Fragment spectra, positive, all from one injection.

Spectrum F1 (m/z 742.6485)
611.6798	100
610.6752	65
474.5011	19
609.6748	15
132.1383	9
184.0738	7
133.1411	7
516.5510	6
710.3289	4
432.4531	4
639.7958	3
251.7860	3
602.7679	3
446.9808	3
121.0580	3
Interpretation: Tentative composition C51H84NO2+. This scan alone may not settle the call. RT 72.6 min.

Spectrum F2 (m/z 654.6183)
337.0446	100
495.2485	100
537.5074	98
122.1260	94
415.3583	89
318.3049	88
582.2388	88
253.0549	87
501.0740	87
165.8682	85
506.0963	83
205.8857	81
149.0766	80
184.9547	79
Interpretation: Tentative composition C44H80NO2+. This scan alone may not settle the call. RT 73.1 min.

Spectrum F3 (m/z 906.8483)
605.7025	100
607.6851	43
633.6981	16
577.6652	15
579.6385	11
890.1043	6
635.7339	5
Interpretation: Tentative composition C57H112NO6+. This scan alone may not settle the call. RT 72.9 min.

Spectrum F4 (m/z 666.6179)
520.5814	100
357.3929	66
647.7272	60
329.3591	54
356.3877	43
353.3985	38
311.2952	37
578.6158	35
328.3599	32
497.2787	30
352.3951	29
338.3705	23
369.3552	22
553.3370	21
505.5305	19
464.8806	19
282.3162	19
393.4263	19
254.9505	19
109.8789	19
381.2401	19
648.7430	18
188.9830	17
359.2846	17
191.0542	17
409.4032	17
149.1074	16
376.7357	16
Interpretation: Tentative composition C45H80NO2+. RT 72.7 min.

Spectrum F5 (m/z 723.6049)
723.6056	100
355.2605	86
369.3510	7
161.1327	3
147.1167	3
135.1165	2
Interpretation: Tentatively the lipid CE 22:4 (C49H80O2, [M+Na]+). This scan alone may not settle the call. (p = 0.62). RT 73.1 min.
Assigned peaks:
- 723.6056: C49H80NaO2+ (precursor)
- 369.3510: C27H45+
- 355.2605: C22H36NaO2+

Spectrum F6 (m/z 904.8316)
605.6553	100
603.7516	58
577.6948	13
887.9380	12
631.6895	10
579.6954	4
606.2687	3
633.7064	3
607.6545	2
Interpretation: Tentative composition C57H110NO6+. This scan alone may not settle the call. RT 72.2 min.

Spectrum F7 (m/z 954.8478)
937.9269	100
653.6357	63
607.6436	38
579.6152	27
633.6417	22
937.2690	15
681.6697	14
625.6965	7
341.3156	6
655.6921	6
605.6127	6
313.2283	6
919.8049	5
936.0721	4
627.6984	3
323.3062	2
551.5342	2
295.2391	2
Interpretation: Tentative composition C61H112NO6+. RT 72.1 min.

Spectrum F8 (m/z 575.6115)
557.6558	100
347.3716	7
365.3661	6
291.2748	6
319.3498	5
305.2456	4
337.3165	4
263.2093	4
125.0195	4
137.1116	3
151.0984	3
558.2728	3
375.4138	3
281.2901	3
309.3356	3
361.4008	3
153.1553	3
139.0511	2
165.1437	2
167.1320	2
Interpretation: Ion formula C40H79O+; adduct and structure open. This scan alone may not settle the call. Much of the strong signal is not assigned to this ion. RT 72.5 min.

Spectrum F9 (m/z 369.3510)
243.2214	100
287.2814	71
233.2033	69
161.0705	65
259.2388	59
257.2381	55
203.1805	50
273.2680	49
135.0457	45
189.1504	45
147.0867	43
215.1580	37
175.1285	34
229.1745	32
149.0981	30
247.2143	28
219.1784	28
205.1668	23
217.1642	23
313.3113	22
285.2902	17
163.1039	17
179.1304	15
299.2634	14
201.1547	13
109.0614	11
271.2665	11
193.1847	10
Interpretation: Ion formula C27H45+; adduct and structure open. This scan alone may not settle the call. Much of the strong signal is not assigned to this ion. RT 72.6 min.

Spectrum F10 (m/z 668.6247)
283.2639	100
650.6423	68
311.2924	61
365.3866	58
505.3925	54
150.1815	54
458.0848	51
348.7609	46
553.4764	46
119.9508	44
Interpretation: Tentative composition C45H80NO2+. What was isolated is the M+2 isotope of that ion. RT 72.8 min.

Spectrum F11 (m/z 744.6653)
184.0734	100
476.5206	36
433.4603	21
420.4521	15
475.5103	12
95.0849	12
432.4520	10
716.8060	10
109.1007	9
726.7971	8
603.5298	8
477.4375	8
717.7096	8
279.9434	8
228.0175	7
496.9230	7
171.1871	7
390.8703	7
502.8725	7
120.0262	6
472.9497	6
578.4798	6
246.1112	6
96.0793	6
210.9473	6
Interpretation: Fragments with one fitting formula: 109.1007 C8H13+, 95.0849 C7H11+. No confident formula. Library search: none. RT 73.3 min.

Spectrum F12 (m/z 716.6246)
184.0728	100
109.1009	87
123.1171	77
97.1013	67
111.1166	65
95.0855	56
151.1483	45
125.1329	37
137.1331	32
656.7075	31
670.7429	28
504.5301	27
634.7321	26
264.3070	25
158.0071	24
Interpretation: Fragments with one fitting formula: 151.1483 C11H19+, 125.1329 C9H17+, 123.1171 C9H15+, 111.1166 C8H15+, 109.1009 C8H13+, 97.1013 C7H13+, 95.0855 C7H11+. No confident formula. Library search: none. RT 72.0 min.

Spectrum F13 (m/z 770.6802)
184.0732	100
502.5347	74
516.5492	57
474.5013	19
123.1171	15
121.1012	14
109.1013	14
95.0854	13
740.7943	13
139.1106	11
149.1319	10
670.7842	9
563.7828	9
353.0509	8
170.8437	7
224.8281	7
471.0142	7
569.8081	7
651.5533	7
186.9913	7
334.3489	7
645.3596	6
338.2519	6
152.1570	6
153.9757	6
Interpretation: Fragments with one fitting formula: 149.1319 C11H17+, 123.1171 C9H15+, 121.1012 C9H13+, 109.1013 C8H13+, 95.0854 C7H11+. No confident formula. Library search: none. RT 73.4 min.

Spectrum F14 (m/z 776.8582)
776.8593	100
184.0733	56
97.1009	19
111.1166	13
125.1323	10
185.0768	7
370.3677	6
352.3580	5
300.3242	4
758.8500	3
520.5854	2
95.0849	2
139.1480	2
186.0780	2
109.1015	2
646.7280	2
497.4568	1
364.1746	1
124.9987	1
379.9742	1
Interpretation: Fragments with one fitting formula: 125.1323 C9H17+, 111.1166 C8H15+, 97.1009 C7H13+. No confident formula. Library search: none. RT 72.9 min.

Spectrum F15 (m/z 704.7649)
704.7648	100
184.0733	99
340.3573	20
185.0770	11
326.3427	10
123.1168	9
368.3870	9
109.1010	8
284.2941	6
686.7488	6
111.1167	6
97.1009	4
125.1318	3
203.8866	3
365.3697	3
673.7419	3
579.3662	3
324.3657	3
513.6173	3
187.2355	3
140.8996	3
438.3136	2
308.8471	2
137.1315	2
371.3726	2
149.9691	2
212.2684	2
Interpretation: Fragments with one fitting formula: 123.1168 C9H15+, 111.1167 C8H15+, 109.1010 C8H13+. No confident formula. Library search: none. RT 72.1 min.

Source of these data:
Species: Homo sapiens
Mass spectrometer: LTQ Orbitrap Velos
Treatment: icMERS-CoV infection
Material: primary lung fibroblasts
Time: 0 h
Method: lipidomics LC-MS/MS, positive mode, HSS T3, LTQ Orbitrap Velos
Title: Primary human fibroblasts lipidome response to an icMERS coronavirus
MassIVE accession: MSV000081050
